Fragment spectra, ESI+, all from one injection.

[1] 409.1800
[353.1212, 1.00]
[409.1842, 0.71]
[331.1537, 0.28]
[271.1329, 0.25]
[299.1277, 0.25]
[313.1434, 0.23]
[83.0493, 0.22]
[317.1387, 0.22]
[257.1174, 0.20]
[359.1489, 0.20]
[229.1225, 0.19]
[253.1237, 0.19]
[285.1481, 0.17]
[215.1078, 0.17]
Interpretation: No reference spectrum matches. No formula scored well. Fragments with one fitting formula: 83.0493 C5H7O+. Eluted at 453 s.

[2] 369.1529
[369.1520, 1.00] "C16H26NaO8+ precursor"
[183.0631, 0.20] "C7H12NaO4+ (loss of C9H14O4)"
[223.0941, 0.12] "C10H16NaO4+ (loss of C6H10O4)"
[201.1119, 0.12] "C10H17O4+ (loss of C6H9NaO4)"
[169.0473, 0.11] "C6H10NaO4+"
[111.0441, 0.11] "C6H7O2+"
[187.0962, 0.08] "C9H15O4+ (loss of C7H11NaO4)"
[209.0786, 0.06] "C9H14NaO4+ (loss of C7H12O4)"
[231.1021, 0.06] "C14H15O3+ (loss of C2H11NaO5)"
[189.0911, 0.05] "C12H13O2+ (loss of C4H13NaO6)"
[231.1380, 0.05] "C15H19O2+ (loss of CH7NaO6)"
[135.0802, 0.05] "C9H11O+"
[259.0961, 0.05] "C15H15O4+ (loss of CH11NaO4)"
[319.1542, 0.05]
Interpretation: Likely formula C16H26O8 ([M+Na]+, ion C16H26NaO8+). A better scan would help confirm this. Estimated probability 0.86. Eluted at 452 s.

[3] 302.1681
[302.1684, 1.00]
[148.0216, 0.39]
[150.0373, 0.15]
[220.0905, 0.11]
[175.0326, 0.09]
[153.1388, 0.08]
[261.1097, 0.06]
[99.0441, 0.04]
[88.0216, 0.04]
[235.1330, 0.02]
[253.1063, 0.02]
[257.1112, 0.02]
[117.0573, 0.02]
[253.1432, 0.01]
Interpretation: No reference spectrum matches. Tentative formulas, best first: C17H24N3S+ 0.19. Fragments with one fitting formula: 99.0441 C5H7O2+. Eluted at 451 s.

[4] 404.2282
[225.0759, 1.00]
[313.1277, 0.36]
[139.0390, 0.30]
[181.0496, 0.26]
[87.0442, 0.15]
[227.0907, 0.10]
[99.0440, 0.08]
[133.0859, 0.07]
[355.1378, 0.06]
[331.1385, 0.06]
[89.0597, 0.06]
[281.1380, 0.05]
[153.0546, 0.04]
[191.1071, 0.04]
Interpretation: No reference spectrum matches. No formula scored well. Fragments with one fitting formula: 139.0390 C7H7O3+, 133.0859 C6H13O3+, 99.0440 C5H7O2+, 89.0597 C4H9O2+, 87.0442 C4H7O2+. Eluted at 453 s.

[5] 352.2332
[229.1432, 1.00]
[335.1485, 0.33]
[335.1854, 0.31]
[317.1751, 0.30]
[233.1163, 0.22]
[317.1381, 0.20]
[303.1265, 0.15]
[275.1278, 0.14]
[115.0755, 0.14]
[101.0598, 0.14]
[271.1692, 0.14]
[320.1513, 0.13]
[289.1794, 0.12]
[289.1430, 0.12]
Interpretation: The ion is C16H34NO7+. A better scan would help confirm this. Some main peaks are unassigned, so the spectrum may be mixed. Eluted at 454 s.

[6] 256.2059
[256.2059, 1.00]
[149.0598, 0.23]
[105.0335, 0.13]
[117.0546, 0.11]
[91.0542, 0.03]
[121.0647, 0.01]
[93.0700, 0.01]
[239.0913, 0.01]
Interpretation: Best ion formula, uncertain: C18H26N+. Possibly formed in the source. Eluted at 456 s.

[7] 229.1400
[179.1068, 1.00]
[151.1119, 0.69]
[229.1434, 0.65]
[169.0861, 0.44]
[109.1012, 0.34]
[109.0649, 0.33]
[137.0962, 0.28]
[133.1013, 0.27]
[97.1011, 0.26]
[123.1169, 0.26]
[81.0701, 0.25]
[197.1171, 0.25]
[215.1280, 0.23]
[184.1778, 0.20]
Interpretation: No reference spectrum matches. No formula scored well. Eluted at 453 s.

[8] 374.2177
[201.1122, 1.00] "C10H17O4+ (loss of C8H15NO3)"
[156.1021, 0.36] "C8H14NO2+"
[111.0441, 0.33] "C6H7O2+"
[128.1070, 0.23] "C7H14NO+"
[129.0546, 0.12] "C6H9O3+"
[143.0703, 0.11] "C7H11O3+"
[115.0754, 0.11] "C6H11O2+"
[214.1439, 0.07] "C11H20NO3+ (loss of C7H12O4)"
[161.0811, 0.07] "C7H13O4+"
[169.0862, 0.06] "C9H13O3+"
[83.0493, 0.05] "C5H7O+"
[97.0649, 0.04] "C6H9O+"
[325.1269, 0.03]
Interpretation: Best ion formula, uncertain: C18H32NO7+. Estimated probability 0.84. Eluted at 455 s.

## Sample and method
Source given for the study: environmental samples
Instrument: Q Exactive
Extract: solid-phase extraction (PPL)
Setting: coral reef, Moorea
Material: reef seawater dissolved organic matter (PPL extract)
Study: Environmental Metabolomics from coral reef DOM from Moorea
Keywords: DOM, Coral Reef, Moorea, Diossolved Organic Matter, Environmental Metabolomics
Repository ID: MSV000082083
